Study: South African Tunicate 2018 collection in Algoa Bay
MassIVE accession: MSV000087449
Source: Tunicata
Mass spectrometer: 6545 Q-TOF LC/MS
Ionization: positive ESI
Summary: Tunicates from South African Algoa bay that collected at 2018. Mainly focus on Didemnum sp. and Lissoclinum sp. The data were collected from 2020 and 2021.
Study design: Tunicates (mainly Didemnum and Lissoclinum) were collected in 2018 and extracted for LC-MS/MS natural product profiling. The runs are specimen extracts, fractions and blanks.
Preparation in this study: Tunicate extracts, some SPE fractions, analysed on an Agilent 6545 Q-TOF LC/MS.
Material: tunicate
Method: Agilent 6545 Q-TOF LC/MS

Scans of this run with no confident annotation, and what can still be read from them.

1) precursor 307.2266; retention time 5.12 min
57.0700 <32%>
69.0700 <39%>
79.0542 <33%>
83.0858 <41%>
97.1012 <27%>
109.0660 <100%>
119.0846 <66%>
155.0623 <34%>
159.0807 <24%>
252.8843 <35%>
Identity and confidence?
Fragments with one fitting formula: 119.0846 C9H11+, 97.1012 C7H13+, 83.0858 C6H11+, 79.0542 C6H7+, 69.0700 C5H9+, 57.0700 C4H9+.

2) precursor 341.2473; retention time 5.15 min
55.0546 <53%> "C4H7+"
67.0544 <37%> "C5H7+"
75.0266 <37%>
77.0387 <46%> "C6H5+"
79.0532 <64%> "C6H7+"
91.0539 <100%> "C7H7+"
105.0694 <79%> "C8H9+"
117.0685 <36%> "C9H9+"
128.0613 <61%> "C10H8+•"
141.0687 <63%> "C11H9+"
Best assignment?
Likely formula C23H32O2 ([M+H]+, ion C23H33O2+). Estimated probability 0.84.

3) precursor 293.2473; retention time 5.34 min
67.0544 <100%> "C5H7+"
81.0695 <68%> "C6H9+"
93.0688 <34%> "C7H9+"
95.0842 <96%> "C7H11+ loss of C12H22O2"
105.0680 <28%>
109.0998 <33%> "C8H13+ loss of C11H20O2"
133.0997 <19%> "C10H13+ loss of C9H20O2"
136.1182 <37%>
173.1330 <29%>
187.1503 <28%>
What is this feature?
Likely formula C19H32O2 ([M+H]+, ion C19H33O2+). Estimated probability 0.78.

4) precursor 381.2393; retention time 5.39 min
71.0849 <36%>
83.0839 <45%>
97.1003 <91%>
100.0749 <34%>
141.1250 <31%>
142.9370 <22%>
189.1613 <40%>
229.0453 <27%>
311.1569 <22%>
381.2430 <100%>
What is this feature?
Fragments with one fitting formula: 97.1003 C7H13+, 71.0849 C5H11+.

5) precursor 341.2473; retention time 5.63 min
55.0177 <25%> "C3H3O+"
55.0541 <62%> "C4H7+"
77.0383 <29%> "C6H5+"
79.0533 <60%> "C6H7+"
81.0688 <36%> "C6H9+"
91.0540 <100%> "C7H7+"
105.0692 <41%> "C8H9+"
128.0613 <44%> "C10H8+•"
129.0681 <45%>
141.0697 <45%> "C11H9+"
Best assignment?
Likely formula C23H32O2 ([M+H]+, ion C23H33O2+). Estimated probability 0.83.

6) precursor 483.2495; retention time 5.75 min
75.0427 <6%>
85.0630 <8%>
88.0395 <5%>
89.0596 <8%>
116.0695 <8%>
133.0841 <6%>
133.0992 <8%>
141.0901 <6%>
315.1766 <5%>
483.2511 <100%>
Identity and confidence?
Fragments with one fitting formula: 116.0695 C5H10NO2+, 89.0596 C4H9O2+, 88.0395 C3H6NO2+.

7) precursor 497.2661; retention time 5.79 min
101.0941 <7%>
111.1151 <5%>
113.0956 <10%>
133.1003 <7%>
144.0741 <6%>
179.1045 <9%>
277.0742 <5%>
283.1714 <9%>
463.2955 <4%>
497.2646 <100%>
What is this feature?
Fragments with one fitting formula: 133.1003 C10H13+.

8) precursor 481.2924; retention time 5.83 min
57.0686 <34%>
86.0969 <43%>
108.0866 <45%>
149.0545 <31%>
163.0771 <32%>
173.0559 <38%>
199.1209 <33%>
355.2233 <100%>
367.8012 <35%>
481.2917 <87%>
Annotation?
Fragments with one fitting formula: 86.0969 C5H12N+.

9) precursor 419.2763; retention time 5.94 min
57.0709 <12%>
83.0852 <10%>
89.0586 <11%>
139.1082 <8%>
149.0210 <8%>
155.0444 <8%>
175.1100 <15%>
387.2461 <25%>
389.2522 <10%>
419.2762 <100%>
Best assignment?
Fragments with one fitting formula: 155.0444 C6H7N2O3+, 89.0586 C4H9O2+, 83.0852 C6H11+.

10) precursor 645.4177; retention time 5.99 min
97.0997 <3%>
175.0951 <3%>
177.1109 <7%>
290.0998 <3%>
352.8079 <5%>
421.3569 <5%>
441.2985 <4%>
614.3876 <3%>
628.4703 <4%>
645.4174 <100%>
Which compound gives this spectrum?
Ion formula probably C32H62NaO11+. Another ion of the same compound would help confirm this.

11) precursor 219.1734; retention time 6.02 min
62.9285 <8%>
79.0534 <9%> "C6H7+ loss of C9H16O"
117.0699 <7%> "C9H9+ loss of C6H14O"
133.0640 <9%> "C9H9O+ loss of C6H14"
133.1034 <6%>
145.0977 <8%>
149.1303 <5%>
203.1421 <100%> "C14H19O+ loss of CH4"
205.0997 <13%>
219.1740 <98%> "precursor"
Which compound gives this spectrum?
Ion formula probably C15H23O+. A better scan would help confirm this. Estimated probability 0.89.

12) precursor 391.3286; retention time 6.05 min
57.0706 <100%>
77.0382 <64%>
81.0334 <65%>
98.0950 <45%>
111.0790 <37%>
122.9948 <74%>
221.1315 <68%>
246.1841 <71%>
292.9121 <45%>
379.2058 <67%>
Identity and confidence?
Fragments with one fitting formula: 81.0334 C5H5O+, 77.0382 C6H5+.

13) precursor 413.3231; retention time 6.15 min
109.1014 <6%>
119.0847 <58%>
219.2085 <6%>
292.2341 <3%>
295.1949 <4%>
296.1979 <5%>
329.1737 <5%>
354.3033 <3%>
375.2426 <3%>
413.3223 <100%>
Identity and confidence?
Fragments with one fitting formula: 119.0847 C9H11+, 109.1014 C8H13+.

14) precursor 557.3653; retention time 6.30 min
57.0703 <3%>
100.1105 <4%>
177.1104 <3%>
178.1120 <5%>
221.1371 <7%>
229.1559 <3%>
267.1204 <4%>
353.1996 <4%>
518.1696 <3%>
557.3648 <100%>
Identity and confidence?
Ion formula probably C28H54NaO9+. Another ion of the same compound would help confirm this.

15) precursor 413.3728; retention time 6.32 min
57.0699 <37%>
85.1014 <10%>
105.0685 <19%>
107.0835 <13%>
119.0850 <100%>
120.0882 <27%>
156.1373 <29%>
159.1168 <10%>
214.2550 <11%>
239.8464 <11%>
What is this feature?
Tentative formulas, best first: C24H49N2O3+ (58% of fragment height). If right, neutral C24H48N2O3, [M+H]+. Under C24H49N2O3+: main product ions: 159.1168 C12H15+, 156.1373 C9H18NO+, 119.0850 C9H11+, 105.0685 C8H9+, 85.1014 C6H13+, 57.0699 C4H9+.

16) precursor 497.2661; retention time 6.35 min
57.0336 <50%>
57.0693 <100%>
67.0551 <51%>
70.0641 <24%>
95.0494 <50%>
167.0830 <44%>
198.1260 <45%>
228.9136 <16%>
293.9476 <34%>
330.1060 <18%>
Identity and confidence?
Fragments with one fitting formula: 95.0494 C6H7O+, 70.0641 C4H8N+, 57.0693 C4H9+, 57.0336 C3H5O+.

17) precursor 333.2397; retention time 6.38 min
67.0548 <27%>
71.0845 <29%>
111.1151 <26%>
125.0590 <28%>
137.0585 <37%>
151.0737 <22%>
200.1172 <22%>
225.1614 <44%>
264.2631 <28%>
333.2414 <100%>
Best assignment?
Fragments with one fitting formula: 71.0845 C5H11+, 67.0548 C5H7+.

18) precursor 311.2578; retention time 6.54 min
55.0181 <88%> "C3H3O+"
57.0700 <36%> "C4H9+"
67.0549 <42%> "C5H7+"
69.0691 <100%> "C5H9+"
81.0688 <76%> "C6H9+"
83.0850 <37%> "C6H11+"
95.0850 <70%> "C7H11+"
97.0648 <37%> "C6H9O+"
135.1165 <60%> "C10H15+ loss of C9H20O3"
153.1276 <53%> "C10H17O+ loss of C9H18O2"
Identity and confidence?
A weak lead: FA 18:2;O methyl ester, C19H34O3, [M+H]+. Estimated probability 0.54.

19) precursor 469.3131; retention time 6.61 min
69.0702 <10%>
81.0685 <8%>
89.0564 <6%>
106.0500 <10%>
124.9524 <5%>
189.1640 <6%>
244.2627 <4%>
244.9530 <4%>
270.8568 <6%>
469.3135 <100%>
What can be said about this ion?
The ion is C24H46NaO7+. Another ion of the same compound would help confirm this.

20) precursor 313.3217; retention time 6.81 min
57.0700 <36%> "C4H9+"
71.0843 <16%> "C5H11+"
74.0943 <8%>
85.0997 <5%>
130.1589 <100%> "C8H20N+ loss of C11H21NO"
131.1615 <11%>
185.1332 <5%>
187.1122 <14%>
260.0168 <4%>
313.3217 <22%> "precursor"
Annotation?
Likely formula C19H40N2O ([M+H]+, ion C19H41N2O+). A better scan would help confirm this. Estimated probability 0.71.
Candidates for C19H40N2O [M+H]+, with the chance of each: 1,1-dibutyl-3-decylurea, CCCCCCCCCCNC(=O)N(CCCC)CCCC: 0.15 | not listed: 0.85

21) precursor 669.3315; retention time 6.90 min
83.0489 <6%> "C5H7O+"
141.1128 <2%>
181.0260 <5%> "C5H10O5P+"
313.1187 <3%> "C15H22O5P+"
369.1824 <12%> "C19H30O5P+"
557.2048 <7%> "C26H39O9P2+ loss of C8H16"
613.2676 <22%> "C30H47O9P2+ loss of C4H8"
614.2693 <7%>
615.2744 <2%>
669.3318 <100%> "precursor"
Annotation?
Likely formula C34H54O9P2 ([M+H]+, ion C34H55O9P2+). A better scan would help confirm this. Estimated probability 0.79.
Candidates for C34H54O9P2 [M+H]+, with the chance of each: COP(=O)(OCC1(CO)COP(=O)(Oc2ccc(C(C)(C)C)cc2C(C)(C)C)OC1)Oc1ccc(C(C)(C)C)cc1C(C)(C)C (in silico): 0.15 | not listed: 0.85

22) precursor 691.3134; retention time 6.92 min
57.0698 <11%> "C4H9+"
83.0486 <6%> "C5H7O+"
105.0685 <7%>
181.0258 <30%>
241.0613 <9%>
323.1379 <11%>
377.1446 <6%>
393.1790 <10%>
394.1821 <6%> "C21H32O3P2+•"
691.3118 <100%> "precursor"
Annotation?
Ion formula probably C34H54NaO9P2+. Another ion of the same compound would help confirm this. Estimated probability 0.75.

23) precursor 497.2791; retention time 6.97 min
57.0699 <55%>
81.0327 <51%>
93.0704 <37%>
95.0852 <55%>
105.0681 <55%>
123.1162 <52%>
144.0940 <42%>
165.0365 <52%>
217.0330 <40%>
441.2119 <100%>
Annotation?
The ion is C28H43NaO4P+. Another ion of the same compound would help confirm this.

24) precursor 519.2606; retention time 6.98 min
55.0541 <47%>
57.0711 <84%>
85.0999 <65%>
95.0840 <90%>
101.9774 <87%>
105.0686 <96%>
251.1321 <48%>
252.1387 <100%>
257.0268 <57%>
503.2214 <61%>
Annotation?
Fragments with one fitting formula: 105.0686 C8H9+, 55.0541 C4H7+.

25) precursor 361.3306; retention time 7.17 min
55.0542 <14%> "C4H7+"
56.0570 <26%>
57.0689 <30%> "C4H9+"
85.1012 <29%> "C6H13+"
87.0431 <13%> "C4H7O2+"
89.0591 <100%>
125.1323 <19%> "C9H17+"
251.0462 <15%>
303.2736 <24%>
346.2902 <15%>
Which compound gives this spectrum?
Likely formula C21H44O4 ([M+H]+, ion C21H45O4+). Estimated probability 0.86.
Candidates for C21H44O4 [M+H]+, with the chance of each: 2-[2-(2-pentadecoxyethoxy)ethoxy]ethanol, CCCCCCCCCCCCCCCOCCOCCOCCO: 0.30 | 2-methoxy-3-(12-pentoxydodecoxy)propan-1-ol, CCCCCOCCCCCCCCCCCCOCC(CO)OC: 0.17 | 2-[2-[2-(2-methyltetradecan-3-yloxy)ethoxy]ethoxy]ethanol, CCCCCCCCCCCC(OCCOCCOCCO)C(C)C: 0.03 | not listed: 0.50

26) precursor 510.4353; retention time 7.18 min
57.0705 <8%> "C4H9+"
58.0726 <10%>
59.0497 <13%> "C3H7O+"
71.0847 <33%> "C5H11+"
73.0659 <13%>
85.1014 <21%> "C6H13+"
89.0590 <100%>
133.0862 <9%>
283.2594 <9%>
493.5440 <9%>
Which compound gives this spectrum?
Likely formula C27H56O7 ([M+NH4]+, ion C27H60NO7+). Estimated probability 0.74.
Candidates for C27H56O7 [M+NH4]+, with the chance of each: CCCCCCCCCCCCCCCOCCOCCOCCOCCOCCOCCO: 0.20 | CCCCCCCCCCOCCOCCOCCOCCOCCOCCOCCCCC: 0.08 | CCCCCCCCOCCOCCOCCOCCOCCOCCOCCCCCCC: 0.03 | not listed: 0.69

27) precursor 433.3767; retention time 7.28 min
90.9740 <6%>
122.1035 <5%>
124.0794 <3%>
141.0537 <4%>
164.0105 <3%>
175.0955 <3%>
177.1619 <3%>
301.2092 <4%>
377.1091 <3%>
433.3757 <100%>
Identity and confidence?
The ion is C25H50N2NaO2+. Another ion of the same compound would help confirm this.

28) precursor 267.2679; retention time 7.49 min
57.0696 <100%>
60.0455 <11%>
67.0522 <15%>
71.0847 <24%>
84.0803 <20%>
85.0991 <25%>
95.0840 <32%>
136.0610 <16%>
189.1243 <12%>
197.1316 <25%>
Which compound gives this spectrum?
Fragments with one fitting formula: 71.0847 C5H11+, 57.0696 C4H9+.

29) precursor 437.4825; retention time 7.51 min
57.0704 <22%> "C4H9+"
69.0699 <10%> "C5H9+"
71.0857 <16%> "C5H11+"
85.1011 <7%> "C6H13+"
156.1372 <5%>
177.0907 <4%>
213.2309 <10%> "C13H29N2+"
241.2650 <8%>
269.2935 <10%> "C17H37N2+ loss of C12H24"
437.4816 <100%> "precursor"
Identity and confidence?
Ion formula probably C29H61N2+. Estimated probability 0.55.

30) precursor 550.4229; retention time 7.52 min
57.0700 <11%> "C4H9+"
62.0600 <100%> "C2H8NO+"
83.0856 <11%> "C6H11+"
97.1002 <18%> "C7H13+"
111.1163 <18%> "C8H15+"
173.0203 <13%> "C3H10O6P+"
373.3809 <10%> "C27H49+ loss of C2H12NO6P"
507.3772 <22%> "C27H56O6P+ loss of C2H5N"
508.3826 <12%>
550.4215 <11%> "precursor"
Which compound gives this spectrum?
A weak lead: LPE O-24:1, C29H60NO6P, [M+H]+. Estimated probability 0.52.
